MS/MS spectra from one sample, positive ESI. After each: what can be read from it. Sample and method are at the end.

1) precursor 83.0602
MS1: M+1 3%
LARGE: 42.034 [C2H4N+ (loss of C2H3N)]
MEDIUM: 83.060 [C4H7N2+ (precursor)]
SMALL: 80.675; 48.303; 40.289
ID: Composition C4H7N2+; not identified further. A better scan would help confirm this. Confidence 0.98. Elutes at 5.8 min. CE 50.

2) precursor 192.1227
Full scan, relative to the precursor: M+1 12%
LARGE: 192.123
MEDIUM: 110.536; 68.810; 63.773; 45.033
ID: Composition C8H18NO4+; not identified further. A better scan would help confirm this. Elutes at 5.8 min. CE 50.

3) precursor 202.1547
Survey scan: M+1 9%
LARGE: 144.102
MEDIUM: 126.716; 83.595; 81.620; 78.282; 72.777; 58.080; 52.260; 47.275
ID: Tentative composition C9H20N3O2+. Some main peaks are unassigned, so the spectrum may be mixed. Elutes at 5.8 min. CE 50.

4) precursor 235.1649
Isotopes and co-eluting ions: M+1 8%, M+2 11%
LARGE: 118.086 [C5H12NO2+]
SMALL: 166.878; 143.651; 135.569; 110.621; 74.702; 55.593; 54.000
ID: Composition C10H23N2O4+; not identified further. Likely class: Carboxylic acids and derivatives. Confidence 0.93. Elutes at 5.8 min. CE 50.

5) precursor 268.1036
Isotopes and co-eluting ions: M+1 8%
LARGE: 136.062 [C5H6N5+]
MEDIUM: 115.516; 81.949
ID: Composition C10H14N5O4+; not identified further. A better scan would help confirm this. Confidence 0.95. Elutes at 5.8 min. CE 50.
Candidates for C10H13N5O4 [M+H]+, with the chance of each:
  2-(hydroxymethyl)-5-(2-imino-1H-purin-9-yl)oxolane-3,4-diol, N=c1nc2c(c[nH]1)ncn2C1OC(CO)C(O)C1O (0.20)
  2-(6-aminopurin-9-yl)oxane-3,4,5-triol, Nc1ncnc2c1ncn2C1OCC(O)C(O)C1O (0.06)
  Adenosine, Nc1ncnc2c1ncn2C1OC(CO)C(O)C1O (0.05)
  not listed (0.69)

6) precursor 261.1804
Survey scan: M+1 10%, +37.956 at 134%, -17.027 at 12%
LARGE: 144.102 [C7H14NO2+]
MEDIUM: 223.542; 216.524; 162.472; 157.950; 70.282
ID: Composition C12H25N2O4+; not identified further. A better scan would help confirm this. Confidence 0.97. Elutes at 5.8 min. CE 50.

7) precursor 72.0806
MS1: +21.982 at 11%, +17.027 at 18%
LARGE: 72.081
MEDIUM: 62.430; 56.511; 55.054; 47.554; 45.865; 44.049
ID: Composition C4H10N+; not identified further. Possibly formed in the source. Elutes at 5.8 min. CE 50.

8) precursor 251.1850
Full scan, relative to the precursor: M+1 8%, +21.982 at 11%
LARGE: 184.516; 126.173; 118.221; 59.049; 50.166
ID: Composition C12H27O5+; not identified further. A better scan would help confirm this. Some main peaks are unassigned, so the spectrum may be mixed. Elutes at 5.8 min. CE 50.

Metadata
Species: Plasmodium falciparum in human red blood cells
Instrument: Thermo Orbitrap Exploris 240
Sample: material: red blood cells; strain: PfD7-GFP; time: 12 h; treatment: vehicle (DMSO); health: infected; chromatography: HILIC; Atlantis Premier BEH Z-HILIC (100 x 2.1mm, 1.7um)
Project: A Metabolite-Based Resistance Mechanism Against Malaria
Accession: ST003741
